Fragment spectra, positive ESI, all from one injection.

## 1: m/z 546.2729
431.299;8,
430.294;19,
413.288;30,
412.285;100 = C23H40O6+•,
338.256;15,
337.252;55 = C24H33O+,
320.247;8,
319.242;31 = C24H31+,
227.179;8 = C17H23+,
227.144;15 = C16H19O+,
213.164;13 = C16H21+,
209.133;20 = C16H17+,
199.148;13 = C15H19+,
159.117;11 = C12H15+,
158.081;22 = C7H12NO3+,
147.117;8 = C11H15+,
145.101;8 = C11H13+,
133.101;7,
107.086;7 = C8H11+,
95.086;7 = C7H11+,
81.070;8 = C6H9+,
76.040;25 = C2H6NO2+
Annotation: Tentatively CC(CCC(=O)NCC(=O)O)C1CCC2C3C(O)CC4CC(OS(=O)(=O)O)CCC4(C)C3CC(O)C12C or a related isomer (C26H43NO9S, [M+H]+). Estimated probability 0.52. Retention 3.4 min.
Ranked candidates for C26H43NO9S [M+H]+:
  CC(CCC(=O)NCC(=O)O)C1CCC2C3C(O)CC4CC(OS(=O)(=O)O)CCC4(C)C3CC(O)C12C: 0.20
  CC(CCC(=O)NCC(=O)O)C1CCC2C3C(OS(=O)(=O)O)CC4CC(O)CCC4(C)C3CC(O)C12C: 0.06
  not listed: 0.74

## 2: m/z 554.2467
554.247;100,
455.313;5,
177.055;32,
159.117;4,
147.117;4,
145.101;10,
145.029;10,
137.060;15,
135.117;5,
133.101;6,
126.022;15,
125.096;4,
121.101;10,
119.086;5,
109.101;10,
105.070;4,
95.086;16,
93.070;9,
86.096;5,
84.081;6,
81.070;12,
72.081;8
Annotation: Fragments with one fitting formula: 159.117 C12H15+, 147.117 C11H15+, 145.101 C11H13+, 135.117 C10H15+, 119.086 C9H11+, 109.101 C8H13+, 105.070 C8H9+, 95.086 C7H11+, 93.070 C7H9+, 86.096 C5H12N+, 84.081 C5H10N+, 81.070 C6H9+, 72.081 C4H10N+. Formula: undetermined. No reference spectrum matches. Retention 3.6 min.

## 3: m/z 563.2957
466.313;5,
449.311;7,
448.306;24,
431.299;20,
430.295;54,
413.288;30,
412.285;100 = C23H40O6+•,
338.256;15,
337.252;52,
320.245;6,
319.242;22,
241.195;6 = C18H25+,
227.179;7 = C17H23+,
227.144;12 = C16H19O+,
213.164;8 = C16H21+,
209.133;13,
199.148;6 = C15H19+,
159.117;7 = C12H15+,
158.081;13 = C7H12NO3+,
147.117;5 = C11H15+,
107.085;5 = C8H11+,
76.040;18 = C2H6NO2+
Annotation: Tentatively CC(CCC(=O)NCC(=O)O)C1CCC2C3C(O)CC4CC(OS(=O)(=O)O)CCC4(C)C3CC(O)C12C or a related isomer (C26H43NO9S, [M+NH4]+). Estimated probability 0.52. Retention 3.4 min.
Ranked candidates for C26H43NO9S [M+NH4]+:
  CC(CCC(=O)NCC(=O)O)C1CCC2C3C(O)CC4CC(OS(=O)(=O)O)CCC4(C)C3CC(O)C12C: 0.27
  CC(CCC(=O)NCC(=O)O)C1CCC2C3C(OS(=O)(=O)O)CC4CC(O)CCC4(C)C3CC(O)C12C: 0.08
  not listed: 0.65

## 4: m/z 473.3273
473.328;69 = C29H45O5+ precursor,
189.127;36 = C13H17O+,
187.148;36 = C14H19+,
173.132;49 = C13H17+,
171.117;34 = C13H15+,
161.132;39 = C12H17+,
159.117;54 = C12H15+,
147.117;47 = C11H15+,
145.101;51 = C11H13+,
135.117;32 = C10H15+,
133.101;51,
131.085;33 = C10H11+,
121.101;48,
119.086;55 = C9H11+,
109.101;44 = C8H13+,
107.086;46 = C8H11+,
105.070;38 = C8H9+,
95.086;64 = C7H11+,
93.070;32 = C7H9+,
85.029;100 = C4H5O2+,
81.070;47 = C6H9+,
60.081;32
Annotation: Composition C29H45O5+; not identified further. This scan alone may not settle the call. Estimated probability 0.95. Retention 3.4 min.

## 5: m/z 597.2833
465.287;32,
464.283;100 = C22H42NO9+,
463.270;20,
462.268;50,
339.268;13 = C24H35O+,
338.256;12,
337.252;33,
319.242;16,
227.143;12 = C16H19O+,
215.180;12 = C16H23+,
209.133;15,
208.064;24 = C7H14NO4S+,
201.164;17 = C15H21+,
175.148;10 = C13H19+,
161.133;11 = C12H17+,
159.117;11 = C12H15+,
149.133;8 = C11H17+,
135.117;9 = C10H15+,
133.101;8,
126.022;74 = C2H8NO3S+,
107.086;9 = C8H11+,
95.086;9 = C7H11+
Annotation: Tentatively Taurochenodeoxycholic acid 3-sulfate, CC(CCC(=O)NCCS(=O)(=O)O)C1CCC2C3C(O)CC4CC(OS(=O)(=O)O)CCC4(C)C3CCC12C or a related isomer (C26H45NO9S2, [M+NH4]+). Estimated probability 0.58. Retention 3.5 min.
Ranked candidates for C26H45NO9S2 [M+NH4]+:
  Taurochenodeoxycholic acid 3-sulfate, CC(CCC(=O)NCCS(=O)(=O)O)C1CCC2C3C(O)CC4CC(OS(=O)(=O)O)CCC4(C)C3CCC12C: 0.18
  Taurochenodeoxycholic acid 7-sulfate, CC(CCC(=O)NCCS(=O)(=O)O)C1CCC2C3C(OS(=O)(=O)O)CC4CC(O)CCC4(C)C3CCC12C: 0.04
  not listed: 0.78

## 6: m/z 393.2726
393.276;22 = C22H37N2O4+ precursor,
376.268;10,
375.264;47 = C22H35N2O3+ loss of H2O,
358.253;7,
357.254;31 = C22H33N2O2+ loss of 2 H2O,
328.227;13 = C21H30NO2+ loss of CH7NO2,
243.174;10 = C17H23O+,
151.076;7 = C9H11O2+,
147.081;9 = C10H11O+,
126.022;8,
121.101;16,
109.101;11 = C8H13+,
107.086;16 = C8H11+,
98.976;7,
95.086;11 = C7H11+,
93.070;14 = C7H9+,
88.076;17 = C4H10NO+,
87.092;55 = C4H11N2+,
81.070;11 = C6H9+,
79.054;10 = C6H7+,
70.066;100 = C4H8N+,
67.055;11 = C5H7+
Annotation: Likely formula C22H36N2O4 ([M+H]+, ion C22H37N2O4+). Estimated probability 0.83. Retention 3.6 min.

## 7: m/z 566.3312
434.336;37,
433.332;82,
416.325;25,
415.321;100,
398.313;29,
397.311;93,
379.298;28,
339.269;16 = C24H35O+,
253.195;29 = C19H25+,
159.117;15 = C12H15+,
159.102;24 = C8H15O3+,
145.101;21 = C11H13+,
143.107;15 = C8H15O2+,
141.091;20 = C8H13O2+,
133.101;17,
121.101;16,
107.086;17 = C8H11+,
95.086;18 = C7H11+,
86.097;15,
85.065;18 = C5H9O+,
81.070;19 = C6H9+,
70.066;20
Annotation: Likely formula C27H48O9S ([M+NH4]+, ion C27H52NO9S+). This scan alone may not settle the call. Estimated probability 0.81. Retention 3.5 min.
Ranked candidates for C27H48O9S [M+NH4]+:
  5beta-scymnol sulfate, CC(CCC(O)C(CO)COS(=O)(=O)O)C1CCC2C3C(O)CC4CC(O)CCC4(C)C3CC(O)C12C: 0.38
  CC(CO)C(CCC(C)C1CCC2C3C(O)CC4CC(O)C(O)CC4(C)C3CC(O)C12C)OS(=O)(=O)O: 0.05
  not listed: 0.57

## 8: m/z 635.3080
604.289;18 = C33H40N4O7+•,
603.280;36 = C33H39N4O7+ loss of CH4O,
536.235;23,
478.196;29 = C26H28N3O6+,
462.202;55 = C26H28N3O5+,
371.160;43 = C20H23N2O5+,
370.151;15 = C17H24NO8+,
369.145;22 = C20H21N2O5+,
340.139;19,
339.134;80 = C19H19N2O4+,
338.124;63 = C16H20NO7+,
337.118;100 = C19H17N2O4+,
310.130;20 = C15H20NO6+,
309.122;21 = C18H17N2O3+,
298.129;17 = C14H20NO6+,
297.123;57 = C17H17N2O3+,
174.055;16 = C10H8NO2+,
166.086;68 = C9H12NO2+,
148.076;16 = C9H10NO+,
148.004;20,
140.070;24 = C7H10NO2+,
124.076;21 = C7H10NO+
Annotation: Likely formula C34H42N4O8 ([M+H]+, ion C34H43N4O8+). Estimated probability 0.89. Retention 3.4 min.
Ranked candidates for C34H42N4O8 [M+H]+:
  CCC1=C(C)C(Cc2[nH]c(C3c4[nH]c(CC5NC(=O)C(C)=C5CCO)c(C)c4C(=O)C3C(=O)OC)c(CCC(=O)O)c2C)NC1=O (in silico): 0.12
  not listed: 0.88

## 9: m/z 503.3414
467.317;100 = C30H43O4+ loss of 2 H2O,
449.307;41 = C30H41O3+ loss of 3 H2O,
233.154;46 = C15H21O2+,
221.154;44 = C14H21O2+,
215.144;39 = C15H19O+,
187.148;47 = C14H19+,
185.133;44 = C14H17+,
175.148;50 = C13H19+,
173.132;79 = C13H17+,
161.133;55 = C12H17+,
159.117;65 = C12H15+,
157.101;38 = C12H13+,
147.117;73 = C11H15+,
145.101;74 = C11H13+,
133.101;50,
121.101;66,
119.086;63 = C9H11+,
109.101;59 = C8H13+,
107.086;74 = C8H11+,
95.086;90 = C7H11+,
93.070;42 = C7H9+,
81.070;52 = C6H9+
Annotation: Tentatively ilexgeninA, CC1CCC2(C(=O)O)CCC3(C)C(=CCC4C5(C)CCC(O)C(C)(C(=O)O)C5CCC43C)C2C1(C)O or a related isomer (C30H46O6, [M+H]+). Estimated probability 0.54. Retention 3.4 min.

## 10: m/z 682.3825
489.320;47 = C29H45O6+,
443.316;33 = C28H43O4+,
426.306;28,
425.304;100 = C28H41O3+,
407.297;64 = C28H39O2+,
217.159;31 = C15H21O+,
215.144;14 = C15H19O+,
193.158;14 = C13H21O+,
191.143;40 = C13H19O+,
187.148;51 = C14H19+,
175.149;34 = C13H19+,
173.133;55 = C13H17+,
161.133;39 = C12H17+,
159.117;33 = C12H15+,
149.132;27 = C11H17+,
147.117;37 = C11H15+,
145.102;28 = C11H13+,
133.102;24,
107.086;34 = C8H11+,
95.086;35 = C7H11+,
86.097;22,
72.081;20
Annotation: Best ion formula, uncertain: C35H56NO12+. Estimated probability 0.74. Retention 3.5 min.

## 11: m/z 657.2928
657.289;29 = C34H42N4NaO8+ precursor,
626.265;15,
625.265;52 = C33H38N4NaO7+ loss of CH4O,
502.195;6,
501.187;7 = C28H30NaO7+,
485.192;19,
393.142;9,
362.121;30,
361.116;100,
329.147;6,
319.104;9,
318.132;8,
317.126;20,
314.155;6,
313.151;45,
227.055;17,
205.071;6,
177.054;6 = C10H9O3+,
140.068;6 = C5H11NNaO2+,
116.071;8 = C5H10NO2+,
86.097;9 = C5H12N+,
70.066;9 = C4H8N+
Annotation: Likely formula C34H42N4O8 ([M+Na]+, ion C34H42N4NaO8+). Estimated probability 0.81. Retention 3.4 min.
Ranked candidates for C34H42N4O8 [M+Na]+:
  CCC1=C(C)C(Cc2[nH]c(C3c4[nH]c(CC5NC(=O)C(C)=C5CCO)c(C)c4C(=O)C3C(=O)OC)c(CCC(=O)O)c2C)NC1=O (in silico): 0.16
  not listed: 0.84

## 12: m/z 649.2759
385.129;11 = C21H21O7+,
368.122;28,
367.118;100 = C21H19O6+,
355.119;18 = C20H19O6+,
336.095;21,
335.092;77 = C20H15O5+,
320.069;14,
304.069;10,
303.065;23 = C19H11O4+,
265.155;9 = C14H21N2O3+,
231.066;26 = C13H11O4+,
213.055;31 = C13H9O3+,
202.058;8,
201.055;94 = C12H9O3+,
177.055;30 = C10H9O3+,
167.071;35 = C9H11O3+,
159.117;5 = C12H15+,
155.071;9 = C8H11O3+,
149.096;9 = C10H13O+,
145.029;10 = C9H5O2+,
140.069;8,
137.060;8 = C8H9O2+
Annotation: Likely formula C35H40N2O10 ([M+H]+, ion C35H41N2O10+). Estimated probability 0.85. Retention 3.5 min.
Ranked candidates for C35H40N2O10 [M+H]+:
  COc1cc(C=CC(=O)NCCCCNC(=O)C=Cc2cc(OC)c3c(c2)C(CO)C(c2cc(OC)c(O)c(OC)c2)O3)ccc1O (in silico): 0.10
  not listed: 0.90

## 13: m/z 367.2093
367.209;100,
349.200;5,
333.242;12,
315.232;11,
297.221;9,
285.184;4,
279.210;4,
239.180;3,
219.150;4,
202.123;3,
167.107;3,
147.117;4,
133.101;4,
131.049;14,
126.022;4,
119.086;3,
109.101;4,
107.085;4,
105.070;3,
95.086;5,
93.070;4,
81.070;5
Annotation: Neutral losses: H2O to 349.200. Fragments with one fitting formula: 147.117 C11H15+, 119.086 C9H11+, 109.101 C8H13+, 107.085 C8H11+, 105.070 C8H9+, 95.086 C7H11+, 93.070 C7H9+, 81.070 C6H9+. Formula: undetermined. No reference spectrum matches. Retention 3.5 min.

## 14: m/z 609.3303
304.173;8,
303.170;37 = C17H23N2O3+,
181.105;10,
180.102;100 = C10H14NO2+,
124.076;10 = C7H10NO+
Annotation: Best ion formula, uncertain: C33H45N4O7+. Estimated probability 0.87. Retention 3.6 min.

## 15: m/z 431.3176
414.231;49,
413.305;65 = C27H41O3+ loss of H2O,
395.296;40 = C27H39O2+ loss of 2 H2O,
300.127;40,
293.211;100 = C18H29O3+,
242.121;25,
162.113;51,
159.117;35 = C12H15+,
147.117;34 = C11H15+,
146.027;53,
145.101;35 = C11H13+,
133.101;31,
121.101;31,
119.085;24 = C9H11+,
118.086;46,
109.101;30 = C8H13+,
107.086;47 = C8H11+,
99.081;24 = C6H11O+,
95.086;45 = C7H11+,
93.070;36 = C7H9+,
85.029;32 = C4H5O2+,
81.070;37 = C6H9+
Annotation: Likely formula C27H42O4 ([M+H]+, ion C27H43O4+). Estimated probability 0.82. Retention 3.6 min.

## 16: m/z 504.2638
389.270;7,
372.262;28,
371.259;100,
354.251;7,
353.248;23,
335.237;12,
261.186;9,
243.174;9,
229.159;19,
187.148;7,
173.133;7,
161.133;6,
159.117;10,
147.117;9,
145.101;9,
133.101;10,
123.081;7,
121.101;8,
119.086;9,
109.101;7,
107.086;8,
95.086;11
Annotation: Composition C24H42NO8S+; not identified further. Retention 3.5 min.

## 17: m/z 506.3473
453.300;19 = C29H41O4+ loss of 2 H2O + NH3,
425.309;35,
373.269;32,
372.262;100,
371.258;31 = C24H35O3+,
355.263;62 = C24H35O2+,
354.251;44,
187.148;29 = C14H19+,
175.148;21 = C13H19+,
173.133;38 = C13H17+,
161.133;46 = C12H17+,
159.117;44 = C12H15+,
157.101;22 = C12H13+,
147.117;27 = C11H15+,
145.101;33 = C11H13+,
135.117;19 = C10H15+,
133.101;30,
121.101;19,
119.086;26 = C9H11+,
107.086;26 = C8H11+,
95.086;29 = C7H11+,
81.070;22 = C6H9+
Annotation: Likely formula C29H44O6 ([M+NH4]+, ion C29H48NO6+). This scan alone may not settle the call. Estimated probability 0.82. Retention 3.6 min.

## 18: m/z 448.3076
413.289;33,
412.285;100 = C26H38NO3+ loss of 2 H2O,
338.257;21,
337.252;83 = C24H33O+,
319.242;47 = C24H31+,
227.179;21 = C17H23+,
227.144;30 = C16H19O+,
213.164;27 = C16H21+,
209.133;42 = C16H17+,
199.148;27 = C15H19+,
159.117;25 = C12H15+,
158.081;37 = C7H12NO3+,
147.117;20 = C11H15+,
136.062;52,
133.101;19,
121.101;23,
119.086;24 = C9H11+,
109.101;19 = C8H13+,
107.086;26 = C8H11+,
95.086;28 = C7H11+,
81.070;31 = C6H9+,
76.040;57 = C2H6NO2+
Annotation: Best ion formula, uncertain: C26H42NO5+. This scan alone may not settle the call. Estimated probability 0.81. Retention 3.4 min.

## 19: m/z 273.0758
273.076;99 = C15H13O5+ precursor,
256.068;5,
255.065;27 = C15H11O4+ loss of H2O,
245.081;3,
232.122;4,
227.070;19 = C14H11O3+ loss of CH2O2,
223.117;7,
180.037;5,
179.034;45 = C9H7O4+ loss of C6H6O,
153.018;12 = C7H5O4+,
152.042;3,
151.039;32 = C8H7O3+,
124.048;7,
123.044;100 = C7H7O2+,
107.049;32 = C7H7O+,
95.086;4,
95.049;15 = C6H7O+,
81.070;4,
56.965;3
Annotation: [M+H]+ of C15H12O5; best candidate, uncertain: BIDD:ER0071, O=C1c2c(O)cc(O)cc2OCC1c1ccc(O)cc1. Estimated probability 0.52. Retention 3.4 min.
Ranked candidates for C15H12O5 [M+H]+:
  BIDD:ER0071, O=C1c2c(O)cc(O)cc2OCC1c1ccc(O)cc1: 0.52
  6-Hydroxydihydrodaidzein, O=C1c2cc(O)c(O)cc2OCC1c1ccc(O)cc1: 0.18
  8-Hydroxydihydrodaidzein, O=C1c2ccc(O)c(O)c2OCC1c1ccc(O)cc1: 0.05
  7,8-dihydroxy-3-(4-hydroxyphenyl)-3,4-dihydrochromen-2-one, O=C1Oc2c(ccc(O)c2O)CC1c1ccc(O)cc1: 0.04
  not listed: 0.21

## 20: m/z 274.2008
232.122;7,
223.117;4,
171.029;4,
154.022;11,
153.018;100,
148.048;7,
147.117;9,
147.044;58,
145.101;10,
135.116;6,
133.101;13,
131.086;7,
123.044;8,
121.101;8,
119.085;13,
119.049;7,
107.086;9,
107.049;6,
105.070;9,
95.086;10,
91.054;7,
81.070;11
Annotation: Likely formula C14H24O4 ([M+NH4]+, ion C14H28NO4+). Retention 3.5 min.

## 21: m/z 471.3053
355.264;23 = C24H35O2+,
201.164;22 = C15H21+,
187.148;28 = C14H19+,
175.148;29 = C13H19+,
173.133;46 = C13H17+,
171.117;24 = C13H15+,
161.133;100 = C12H17+,
159.117;57 = C12H15+,
157.101;31 = C12H13+,
147.117;39 = C11H15+,
145.101;47 = C11H13+,
135.117;24 = C10H15+,
133.101;48,
131.086;26 = C10H11+,
121.101;38,
119.086;49 = C9H11+,
109.101;29 = C8H13+,
107.086;41 = C8H11+,
105.070;30 = C8H9+,
95.086;44 = C7H11+,
93.070;23 = C7H9+,
81.070;30 = C6H9+
Annotation: Best ion formula, uncertain: C27H44NaO5+. This spectrum alone may not be enough to confirm it. Estimated probability 0.51. Retention 3.6 min.

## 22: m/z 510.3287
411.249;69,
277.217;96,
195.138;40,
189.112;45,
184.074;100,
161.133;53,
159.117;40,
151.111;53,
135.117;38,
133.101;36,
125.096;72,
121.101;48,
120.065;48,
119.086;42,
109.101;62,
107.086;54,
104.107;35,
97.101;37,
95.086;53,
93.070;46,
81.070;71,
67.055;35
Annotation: Fragments with one fitting formula: 161.133 C12H17+, 159.117 C12H15+, 135.117 C10H15+, 120.065 C4H10NO3+, 119.086 C9H11+, 109.101 C8H13+, 107.086 C8H11+, 104.107 C5H14NO+, 97.101 C7H13+, 95.086 C7H11+, 93.070 C7H9+, 81.070 C6H9+, 67.055 C5H7+. Formula: undetermined. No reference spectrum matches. Retention 3.5 min.

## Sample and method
Species: Mus musculus
Instrument: Q Exactive
Preparation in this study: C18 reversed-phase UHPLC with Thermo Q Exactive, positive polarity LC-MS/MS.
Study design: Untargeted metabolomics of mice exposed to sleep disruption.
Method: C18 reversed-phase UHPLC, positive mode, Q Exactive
Treatment: sleep disruption (group not specified)
Strain: C57BL/6N
Dataset: ONR MouseStudy
Keywords: Sleep disruption
MassIVE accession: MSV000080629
